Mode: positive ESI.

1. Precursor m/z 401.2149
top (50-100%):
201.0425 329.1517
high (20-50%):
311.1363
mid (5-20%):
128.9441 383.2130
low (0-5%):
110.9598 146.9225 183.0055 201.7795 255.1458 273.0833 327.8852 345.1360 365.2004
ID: Composition C20H33O8+; not identified further. This scan alone may not settle the call. Much of the strong signal is not assigned to this ion. Elutes at 7.0 min.

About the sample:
Source: Homo sapiens
MS platform: LTQ Orbitrap Velos
This injection: time: 12 hours; treatment: mock infection; method: lipidomics, positive mode; material: Calu-3 2B4 cells
Dataset: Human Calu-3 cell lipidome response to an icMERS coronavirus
